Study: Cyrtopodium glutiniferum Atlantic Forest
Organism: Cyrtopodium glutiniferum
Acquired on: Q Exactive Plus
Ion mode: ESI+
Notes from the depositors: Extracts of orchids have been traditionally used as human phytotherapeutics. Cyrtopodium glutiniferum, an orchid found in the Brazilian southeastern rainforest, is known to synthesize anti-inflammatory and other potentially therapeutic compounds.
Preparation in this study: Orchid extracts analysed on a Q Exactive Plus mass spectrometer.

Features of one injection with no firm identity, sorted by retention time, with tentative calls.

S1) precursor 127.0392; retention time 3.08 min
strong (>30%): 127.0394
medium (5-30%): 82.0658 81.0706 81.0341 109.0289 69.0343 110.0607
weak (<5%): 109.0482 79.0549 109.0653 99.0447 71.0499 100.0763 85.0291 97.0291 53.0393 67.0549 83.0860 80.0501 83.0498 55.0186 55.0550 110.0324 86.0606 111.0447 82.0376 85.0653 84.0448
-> Ion formula C6H7O3+; adduct and structure open. Possibly formed in the source.

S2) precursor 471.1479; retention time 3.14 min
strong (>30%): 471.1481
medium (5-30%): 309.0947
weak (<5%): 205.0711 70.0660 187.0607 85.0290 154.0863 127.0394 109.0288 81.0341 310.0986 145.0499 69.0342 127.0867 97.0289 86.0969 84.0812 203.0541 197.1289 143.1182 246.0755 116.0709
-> By mass alone: 145.0499 C6H9O4+, 143.1182 C7H15N2O+, 127.0867 C6H11N2O+, 127.0394 C6H7O3+, 109.0288 C6H5O2+, 97.0289 C5H5O2+, 86.0969 C5H12N+, 85.0290 C4H5O2+, 84.0812 C5H10N+, 81.0341 C5H5O+, 69.0342 C4H5O+.

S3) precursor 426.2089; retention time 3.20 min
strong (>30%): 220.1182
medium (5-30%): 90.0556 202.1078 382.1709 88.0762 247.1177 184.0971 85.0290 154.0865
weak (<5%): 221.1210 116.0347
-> By mass alone: 154.0865 C8H12NO2+, 90.0556 C3H8NO2+, 88.0762 C4H10NO+, 85.0290 C4H5O2+. Candidate ion formulas, none certain: C16H32N3O10+ (88% of fragment height).

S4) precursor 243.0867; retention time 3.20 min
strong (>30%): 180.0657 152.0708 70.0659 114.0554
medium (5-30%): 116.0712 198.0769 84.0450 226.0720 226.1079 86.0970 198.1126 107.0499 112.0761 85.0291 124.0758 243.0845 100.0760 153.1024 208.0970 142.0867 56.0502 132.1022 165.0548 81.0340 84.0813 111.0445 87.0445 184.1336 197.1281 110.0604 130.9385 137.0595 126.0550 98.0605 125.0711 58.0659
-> By mass alone: 152.0708 C8H10NO2+, 125.0711 C6H9N2O+, 124.0758 C7H10NO+, 114.0554 C5H8NO2+, 112.0761 C6H10NO+, 111.0445 C6H7O2+, 110.0604 C6H8NO+, 107.0499 C7H7O+, 100.0760 C5H10NO+, 98.0605 C5H8NO+, 87.0445 C4H7O2+, 85.0291 C4H5O2+, 84.0813 C5H10N+, 84.0450 C4H6NO+, 81.0340 C5H5O+, 70.0659 C4H8N+, 56.0502 C3H6N+. Often a marker: 84.0450 (glutamate or glutamine fragment), 70.0659 (proline immonium); isomers are possible.

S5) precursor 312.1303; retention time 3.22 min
strong (>30%): 180.0884 [C7H10N5O+ (*n1cnc2c(=O)[nH]c(N(C)C)nc21)]
medium (5-30%): 181.0923
-> Likely N2,N2-Dimethylguanosine, CN(C)c1nc2c(ncn2C2OC(CO)C(O)C2O)c(=O)[nH]1 (C12H17N5O5, [M+H]+). Likely class: Purine nucleosides.
Ranked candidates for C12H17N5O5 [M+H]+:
0.86 N2,N2-Dimethylguanosine, CN(C)c1nc2c(ncn2C2OC(CO)C(O)C2O)c(=O)[nH]1
0.14 none of these

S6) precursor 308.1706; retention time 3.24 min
strong (>30%): 107.0497 [C7H7O+] 235.0995 203.1030 264.1024 116.0711 [C5H10NO2+] 290.1607 [C13H24NO6+ loss of H2O] 248.1079
medium (5-30%): 244.1544 [C12H22NO4+ loss of CH2O2 + H2O] 100.1128 [C6H14N+] 70.0659 [C4H8N+] 130.0656 [C9H8N+] 272.1494 [C13H22NO5+ loss of 2 H2O] 267.0900 291.1642 265.1350 60.0452 [C2H6NO+] 184.0973 226.1442 [C12H20NO3+ loss of CH6O4] 146.1180 [C7H16NO2+] 144.0657 [C6H10NO3+] 97.0288 [C5H5O2+] 84.0813 [C5H10N+] 85.0289 [C4H5O2+] 98.0606 [C5H8NO+] 291.1338 273.1521 158.1177 [C8H16NO2+] 127.0393 [C6H7O3+] 112.1124 [C7H14N+] 123.0445 [C7H7O2+] 250.1087
-> Ion C13H26NO7+, likely [M+H]+ of C13H25NO7; structure open.

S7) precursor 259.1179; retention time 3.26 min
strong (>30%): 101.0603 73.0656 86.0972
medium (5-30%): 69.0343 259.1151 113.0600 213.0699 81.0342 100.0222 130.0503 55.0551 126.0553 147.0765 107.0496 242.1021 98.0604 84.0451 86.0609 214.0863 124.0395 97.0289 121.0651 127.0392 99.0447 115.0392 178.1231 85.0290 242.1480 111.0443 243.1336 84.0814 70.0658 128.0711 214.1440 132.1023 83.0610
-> Mass differences fit C6H10O4 to 113.0600. By mass alone: 128.0711 C6H10NO2+, 127.0392 C6H7O3+, 126.0553 C6H8NO2+, 124.0395 C6H6NO2+, 121.0651 C8H9O+, 115.0392 C5H7O3+, 113.0600 C6H9O2+, 111.0443 C6H7O2+, 107.0496 C7H7O+, 101.0603 C5H9O2+, 99.0447 C5H7O2+, 98.0604 C5H8NO+, 97.0289 C5H5O2+, 86.0972 C5H12N+, 85.0290 C4H5O2+, 84.0814 C5H10N+, 84.0451 C4H6NO+, 83.0610 C4H7N2+, 81.0342 C5H5O+, 73.0656 C4H9O+, 70.0658 C4H8N+. Often a marker: 86.0972 (leucine or isoleucine immonium); isomers are possible.

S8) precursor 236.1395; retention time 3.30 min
strong (>30%): 166.0615 [C7H8N3O2+ loss of C5H10] 236.1400 [precursor] 120.0812 [C8H10N+]
medium (5-30%): 149.0348 [C7H5N2O2+ loss of C5H13N] 71.0863 [C5H11+] 167.0652
weak (<5%): 191.0824 [C10H11N2O2+ loss of C2H7N]
-> Ion C12H18N3O2+, likely [M+H]+ of C12H17N3O2; structure open.

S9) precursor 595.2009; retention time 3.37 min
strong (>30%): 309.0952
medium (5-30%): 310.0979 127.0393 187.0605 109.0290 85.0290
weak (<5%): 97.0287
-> By mass alone: 127.0393 C6H7O3+, 109.0290 C6H5O2+, 85.0290 C4H5O2+. Candidate ion formulas, none certain: C26H36NaO14+ (86% of fragment height).

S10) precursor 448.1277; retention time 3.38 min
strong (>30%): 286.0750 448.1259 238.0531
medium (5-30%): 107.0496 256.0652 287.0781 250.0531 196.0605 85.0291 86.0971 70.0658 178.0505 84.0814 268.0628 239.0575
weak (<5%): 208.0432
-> Mass differences fit C6H10O5 to 286.0750. By mass alone: 107.0496 C7H7O+, 86.0971 C5H12N+, 85.0291 C4H5O2+, 84.0814 C5H10N+, 70.0658 C4H8N+.

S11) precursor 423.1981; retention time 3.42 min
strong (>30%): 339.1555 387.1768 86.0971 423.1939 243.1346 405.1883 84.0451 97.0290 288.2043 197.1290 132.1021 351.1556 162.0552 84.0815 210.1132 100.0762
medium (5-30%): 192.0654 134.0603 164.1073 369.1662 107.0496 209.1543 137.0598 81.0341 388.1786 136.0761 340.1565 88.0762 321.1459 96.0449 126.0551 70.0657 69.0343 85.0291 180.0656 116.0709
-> Mass differences fit H2O to 405.1883, C6H12O6 to 243.1346. Candidate ion formulas, none certain: C17H31N2O10+ (91% of fragment height). If right, neutral C17H30N2O10, [M+H]+. Under C17H31N2O10+: assigned ions: 405.1883 C17H29N2O9+, 387.1768 C17H27N2O8+, 369.1662 C17H25N2O7+, 351.1556 C17H23N2O6+, 339.1555 C16H23N2O6+, 321.1459 C16H21N2O5+, 243.1346 C11H19N2O4+, 210.1132 C11H16NO3+, 209.1543 C13H21O2+, 197.1290 C10H17N2O2+, 192.0654 C10H10NO3+, 180.0656 C9H10NO3+, 164.1073 C10H14NO+, 162.0552 C9H8NO2+, 137.0598 C8H9O2+, 136.0761 C8H10NO+, 134.0603 C8H8NO+, 132.1021 C6H14NO2+, 126.0551 C6H8NO2+, 116.0709 C5H10NO2+, 107.0496 C7H7O+, 100.0762 C5H10NO+, 97.0290 C5H5O2+, 96.0449 C5H6NO+, 88.0762 C4H10NO+, 86.0971 C5H12N+, 85.0291 C4H5O2+, 84.0815 C5H10N+, 84.0451 C4H6NO+, 81.0341 C5H5O+, 70.0657 C4H8N+, 69.0343 C4H5O+.

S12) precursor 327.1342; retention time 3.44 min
strong (>30%): 98.9848 107.0496 [C7H7O+] 221.0925 [C11H13N2O3+] 175.0869 [C10H11N2O+] 116.0711 [C5H10NO2+]
medium (5-30%): 158.0603 [C10H8NO+] 130.0655 [C9H8N+] 327.1326 [precursor] 70.0659 [C4H8N+] 174.9925 310.1288 251.0004 222.0957 157.0764 [C10H9N2+] 132.0447 [C8H6NO+] 269.1502 309.1214 142.0870 [C7H12NO2+] 108.0532 140.0710 [C7H10NO2+] 176.0908 124.0761 [C7H10NO+]
weak (<5%): 116.9950 132.0813 [C9H10N+] 195.1493
-> Ion C18H19N2O4+, likely [M+H]+ of C18H18N2O4; structure open.

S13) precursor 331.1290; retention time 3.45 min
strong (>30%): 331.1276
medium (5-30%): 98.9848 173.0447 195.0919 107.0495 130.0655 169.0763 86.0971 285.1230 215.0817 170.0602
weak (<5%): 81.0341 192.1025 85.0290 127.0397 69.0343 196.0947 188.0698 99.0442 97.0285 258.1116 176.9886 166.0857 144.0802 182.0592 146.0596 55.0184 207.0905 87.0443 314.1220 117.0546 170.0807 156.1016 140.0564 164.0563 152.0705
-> Mass differences fit C6H10O5 to 169.0763. By mass alone: 130.0655 C9H8N+, 127.0397 C6H7O3+, 107.0495 C7H7O+, 99.0442 C5H7O2+, 97.0285 C5H5O2+, 87.0443 C4H7O2+, 86.0971 C5H12N+, 85.0290 C4H5O2+, 81.0341 C5H5O+, 55.0184 C3H3O+. Often a marker: 130.0655 (indole methylene), 86.0971 (leucine or isoleucine immonium); isomers are possible.

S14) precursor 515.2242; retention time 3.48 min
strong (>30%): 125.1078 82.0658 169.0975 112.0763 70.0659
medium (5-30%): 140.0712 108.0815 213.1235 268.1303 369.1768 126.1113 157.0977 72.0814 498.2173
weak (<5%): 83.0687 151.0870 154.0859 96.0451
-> By mass alone: 169.0975 C8H13N2O2+, 157.0977 C7H13N2O2+, 140.0712 C7H10NO2+, 125.1078 C7H13N2+, 112.0763 C6H10NO+, 108.0815 C7H10N+, 82.0658 C5H8N+, 72.0814 C4H10N+.

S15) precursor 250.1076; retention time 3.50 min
strong (>30%): 121.0653 [C8H9O+] 130.0503 [C5H8NO3+] 98.9848 250.1073 [precursor]
medium (5-30%): 203.1183 163.0869 122.0686 93.0705 [C7H9+] 233.0930 153.1027 125.1075 135.0917 107.0496 [C7H7O+] 215.0829 85.0291 [C4H5O2+] 173.0719
weak (<5%): 103.0547 [C8H7+] 174.9929 116.9952
-> Ion formula probably C13H16NO4+. This ion alone may not settle the call.

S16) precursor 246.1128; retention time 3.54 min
strong (>30%): 246.1130 [precursor] 86.0971 140.0709 [C7H10NO2+] 107.0497 [C7H7O+] 127.0394 [C6H7O3+] 109.0290 [C6H5O2+] 81.0342 [C5H5O+]
medium (5-30%): 201.1237 97.0290 [C5H5O2+] 85.0291 [C4H5O2+] 116.0711 [C5H10NO2+] 155.0857 [C12H11+ loss of C2H5NO3] 132.1024 104.0535 74.0244 [C2H4NO2+] 70.0295 [C3H4NO+] 99.0447 [C5H7O2+] 69.0343 [C4H5O+] 182.0969 [C13H12N+ loss of CH2O2 + H2O] 56.0504 [C3H6N+] 122.0603 [C7H8NO+] 187.0603 141.0546 [C7H9O3+] 84.0814 [C5H10N+] 70.0658 [C4H8N+] 153.0700 [C12H9+ loss of C2H7NO3] 72.0814 [C4H10N+]
weak (<5%): 167.0734 87.0446 [C4H7O2+] 71.0499 [C4H7O+] 229.0977 173.0813 141.0740 84.0449 [C4H6NO+] 200.0913 108.0527
-> Ion formula C14H16NO3+; adduct and structure open.
